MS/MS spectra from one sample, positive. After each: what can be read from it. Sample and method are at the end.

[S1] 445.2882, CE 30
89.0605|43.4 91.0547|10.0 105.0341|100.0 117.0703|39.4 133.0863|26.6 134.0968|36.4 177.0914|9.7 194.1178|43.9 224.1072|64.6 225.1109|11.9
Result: Unassigned. The spectrum may be mixed. RT 3.2 min.

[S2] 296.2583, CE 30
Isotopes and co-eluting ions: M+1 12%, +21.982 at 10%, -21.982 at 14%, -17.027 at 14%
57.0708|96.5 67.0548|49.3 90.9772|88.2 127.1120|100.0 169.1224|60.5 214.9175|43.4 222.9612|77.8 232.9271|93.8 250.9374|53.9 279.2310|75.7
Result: The ion is C18H34NO2+. Some main peaks are unassigned, so the spectrum may be mixed. RT 7.3 min.

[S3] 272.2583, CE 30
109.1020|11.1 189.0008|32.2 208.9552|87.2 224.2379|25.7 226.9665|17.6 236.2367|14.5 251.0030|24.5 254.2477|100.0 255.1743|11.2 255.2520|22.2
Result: Ion C16H34NO2+, likely [M+H]+ of C16H33NO2; structure open. Some main peaks are unassigned, so the spectrum may be mixed. The spectrum may be mixed. RT 5.6 min.

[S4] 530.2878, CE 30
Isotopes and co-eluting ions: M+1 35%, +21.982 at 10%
57.0343|42.8[C3H5O+] 103.0395|100.0[C4H7O3+] 105.0703|24.6[C8H9+] 118.0492|24.1[C4H8NO3+] 120.0349|21.2 157.0508|21.6[C7H9O4+] 171.1195|22.9 203.8368|22.7 203.8573|21.0 343.9454|27.8
Result: Tentative composition C26H45NO8P+. RT 12.0 min.

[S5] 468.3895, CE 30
73.0292|9.9[C3H5O2+] 87.0448|10.3[C4H7O2+] 89.0606|100.0 90.0637|4.3 107.0707|5.8[C4H11O3+] 133.0864|60.8 149.1180|9.9[C7H17O3+] 177.1121|17.7 221.1383|5.0 283.1747|8.3
Result: Ion C24H54NO7+, likely [M+NH4]+ of C24H50O7; structure open. Confidence 0.85. The spectrum may be mixed. RT 12.5 min.
Ranked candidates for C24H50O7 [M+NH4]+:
- Hexaethylene glycol monododecyl ether, CCCCCCCCCCCCOCCOCCOCCOCCOCCOCCO: 9%
- CCCCCCCCCCC(C)OCCOCCOCCOCCOCCOCCO (in silico): 5%
- CCCCCCCC(CCCC)OCCOCCOCCOCCOCCOCCO: 4%
- other: 82%

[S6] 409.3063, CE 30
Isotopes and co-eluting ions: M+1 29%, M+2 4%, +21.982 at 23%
81.0707|7.3[C6H9+] 83.0609|12.0[C4H7N2+] 84.0452|27.7[C4H6NO+] 90.9775|4.1 95.0860|5.1[C7H11+] 101.0715|12.6[C4H9N2O+] 102.0558|5.9[C4H8NO2+] 129.0664|42.9[C5H9N2O2+] 130.0504|100.0[C5H8NO3+] 147.0768|47.7[C5H11N2O3+]
Result: A weak lead: FA 18:2 amide of glutamine, C23H40N2O4, [M+H]+. Confidence 0.53. RT 11.7 min.

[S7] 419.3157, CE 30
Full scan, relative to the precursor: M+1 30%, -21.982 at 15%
57.0708|48.4[C4H9+] 69.8932|13.9 71.0863|93.8[C5H11+] 85.1017|46.9[C6H13+] 149.0235|100.0[C8H5O3+] 268.9028|17.2 292.8512|15.7 318.8659|24.4
Result: Ion C26H43O4+, likely [M+H]+ of C26H42O4; structure open. Likely class: Benzene and substituted derivatives. Confidence 0.96. RT 7.0 min.
Ranked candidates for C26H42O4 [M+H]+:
- Diisononyl phthalate, CC(C)CCCCCCOC(=O)c1ccccc1C(=O)OCCCCCCC(C)C: 30%
- Bis(3,5,5-trimethylhexyl) phthalate, CC(CCOC(=O)c1ccccc1C(=O)OCCC(C)CC(C)(C)C)CC(C)(C)C: 5%
- bis(2,4-dimethylheptyl) benzene-1,2-dicarboxylate, CCCC(C)CC(C)COC(=O)c1ccccc1C(=O)OCC(C)CC(C)CCC: 3%
- other: 62%

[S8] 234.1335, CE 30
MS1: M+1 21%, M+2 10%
89.0605|4.3[C4H9O2+] 101.0605|9.2[C5H9O2+] 111.0446|16.3[C6H7O2+] 129.0548|5.3[C6H9O3+] 155.0705|26.4[C8H11O3+ (loss of C2H9NO2)] 173.0811|57.7[C8H13O4+ (loss of C2H7NO)] 174.0848|7.5 199.0970|8.1[C10H15O4+ (loss of H2O + NH3)] 217.1073|100.0[C10H17O5+ (loss of NH3)] 218.1108|13.2
Result: Likely Lactone G (AA-DEG), O=C1CCCCC(=O)OCCOCCO1 or a close isomer (C10H16O5, [M+NH4]+). Confidence 0.81. RT 5.5 min.
Ranked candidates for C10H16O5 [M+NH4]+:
- Lactone G (AA-DEG), O=C1CCCCC(=O)OCCOCCO1: 42%
- other: 58%

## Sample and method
Species named by the depositors: Reticulitermes speratus
MS platform: Q Exactive
This injection: tissue: Worker midgut content; isolate: WMC_MT552; organism: Reticulitermes speratus
